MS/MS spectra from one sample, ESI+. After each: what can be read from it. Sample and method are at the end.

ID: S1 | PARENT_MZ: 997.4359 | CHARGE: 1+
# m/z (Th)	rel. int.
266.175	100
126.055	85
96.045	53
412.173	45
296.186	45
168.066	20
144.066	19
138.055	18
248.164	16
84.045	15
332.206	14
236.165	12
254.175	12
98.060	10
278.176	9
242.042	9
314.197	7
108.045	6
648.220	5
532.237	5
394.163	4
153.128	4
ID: Low-mass fragments fit 168.066 C8H10NO3+, 144.066 C6H10NO3+, 126.055 C6H8NO2+, 108.045 C6H6NO+, 98.060 C5H8NO+, 96.045 C5H6NO+, 84.045 C4H6NO+. Formula: undetermined. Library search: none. Retention 7.8 min.

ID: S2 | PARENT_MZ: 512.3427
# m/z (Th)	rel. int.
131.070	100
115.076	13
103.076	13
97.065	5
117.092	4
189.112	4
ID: Best ion formula, uncertain: C24H50NO10+. Confidence 0.59. Retention 7.9 min.
Peak formulas, by exact mass: 97.065 = C6H9O+; 103.076 = C5H11O2+; 115.076 = C6H11O2+; 117.092 = C6H13O2+; 131.070 = C6H11O3+; 189.112 = C9H17O4+

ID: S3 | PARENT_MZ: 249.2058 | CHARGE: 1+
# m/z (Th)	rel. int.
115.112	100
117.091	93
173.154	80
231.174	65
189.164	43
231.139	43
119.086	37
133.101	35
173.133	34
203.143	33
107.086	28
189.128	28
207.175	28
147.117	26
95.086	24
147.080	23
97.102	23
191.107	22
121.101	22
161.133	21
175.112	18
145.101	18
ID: C13H29O4+; most likely C13H28O4 as [M+H]+. No structure assigned. Class: Organooxygen compounds. Confidence 0.79. Retention 7.8 min.
Peak formulas, by exact mass: 95.086 = C7H11+; 97.102 = C7H13+; 107.086 = C8H11+; 115.112 = C7H15O+; 117.091 = C6H13O2+; 119.086 = C9H11+; 121.101 = C9H13+; 133.101 = C10H13+; 147.117 = C11H15+; 161.133 = C12H17+ loss of CH12O4; 173.154 = C10H21O2+ loss of C3H8O2

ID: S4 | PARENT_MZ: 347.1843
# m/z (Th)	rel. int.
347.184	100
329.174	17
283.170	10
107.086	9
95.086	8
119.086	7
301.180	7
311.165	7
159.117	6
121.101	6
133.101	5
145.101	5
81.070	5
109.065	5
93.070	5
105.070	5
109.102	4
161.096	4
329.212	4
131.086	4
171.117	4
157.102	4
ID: Precursor loses H2O to 329.174, 2 H2O to 311.165, CH2O2 to 301.180, CH2O2 + H2O to 283.170. Low-mass fragments fit 171.117 C13H15+, 159.117 C12H15+, 157.102 C12H13+, 145.101 C11H13+, 133.101 C10H13+, 131.086 C10H11+, 121.101 C9H13+, 119.086 C9H11+, 109.102 C8H13+, 109.065 C7H9O+, 107.086 C8H11+, 105.070 C8H9+, 95.086 C7H11+, 93.070 C7H9+, 81.070 C6H9+. Formula: undetermined. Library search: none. Retention 7.8 min.

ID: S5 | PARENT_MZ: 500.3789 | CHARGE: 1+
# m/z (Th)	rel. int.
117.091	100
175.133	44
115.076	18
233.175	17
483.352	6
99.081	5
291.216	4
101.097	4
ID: Likely PPG (8), CC(O)COC(C)COC(C)COC(C)COC(C)COC(C)COC(C)COC(C)CO (C24H50O9, [M+NH4]+). Class: Organooxygen compounds. Confidence 0.77. Retention 7.7 min.
Peak formulas, by exact mass: 99.081 = C6H11O+; 101.097 = C6H13O+; 115.076 = C6H11O2+; 117.091 = C6H13O2+; 175.133 = C9H19O3+; 233.175 = C12H25O4+; 483.352 = C24H51O9+ loss of NH3
Structure candidates for C24H50O9 [M+NH4]+, most likely first: PPG (8), CC(O)COC(C)COC(C)COC(C)COC(C)COC(C)COC(C)COC(C)CO: 0.77; OCCCOCCCOCCCOCCCOCCCOCCCOCCCOCCCO: 0.05; CC(O)COC(C)COC(C)COC(C)COCC(C)OCC(C)OCC(C)OCC(C)O: 0.04; something else: 0.14

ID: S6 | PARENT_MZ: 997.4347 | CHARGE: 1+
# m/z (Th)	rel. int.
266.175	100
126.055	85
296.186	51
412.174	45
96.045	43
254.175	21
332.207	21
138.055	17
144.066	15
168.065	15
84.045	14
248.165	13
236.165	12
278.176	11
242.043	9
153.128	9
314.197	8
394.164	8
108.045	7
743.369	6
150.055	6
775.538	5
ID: Low-mass fragments fit 153.128 C10H17O+, 144.066 C6H10NO3+, 138.055 C7H8NO2+, 126.055 C6H8NO2+, 108.045 C6H6NO+, 96.045 C5H6NO+, 84.045 C4H6NO+. Formula: undetermined. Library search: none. Retention 7.8 min.

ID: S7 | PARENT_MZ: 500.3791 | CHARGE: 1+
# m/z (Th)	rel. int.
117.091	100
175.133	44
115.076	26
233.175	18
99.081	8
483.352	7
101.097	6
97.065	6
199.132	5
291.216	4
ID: Likely PPG (8), CC(O)COC(C)COC(C)COC(C)COC(C)COC(C)COC(C)COC(C)CO (C24H50O9, [M+NH4]+). Class: Organooxygen compounds. Confidence 0.76. Retention 7.8 min.
Peak formulas, by exact mass: 97.065 = C6H9O+; 99.081 = C6H11O+; 101.097 = C6H13O+; 115.076 = C6H11O2+; 117.091 = C6H13O2+; 175.133 = C9H19O3+; 233.175 = C12H25O4+
Structure candidates for C24H50O9 [M+NH4]+, most likely first: PPG (8), CC(O)COC(C)COC(C)COC(C)COC(C)COC(C)COC(C)COC(C)CO: 0.76; OCCCOCCCOCCCOCCCOCCCOCCCOCCCOCCCO: 0.05; CC(O)COC(C)COC(C)COC(C)COCC(C)OCC(C)OCC(C)OCC(C)O: 0.04; something else: 0.15

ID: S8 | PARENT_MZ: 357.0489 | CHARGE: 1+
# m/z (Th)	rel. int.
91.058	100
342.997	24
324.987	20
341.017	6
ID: Tentative formulas, best first: C15H18ClN2O2S2+ 0.16. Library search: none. Retention 7.8 min.

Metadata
Source given for the study: environmental samples
Instrument: Q Exactive
Preparation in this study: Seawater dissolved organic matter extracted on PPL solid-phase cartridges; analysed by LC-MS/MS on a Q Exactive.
Sample: extract: PPL solid phase extraction; material: seawater dissolved organic matter (PPL extract); setting: coastal survey (SMART)
Project: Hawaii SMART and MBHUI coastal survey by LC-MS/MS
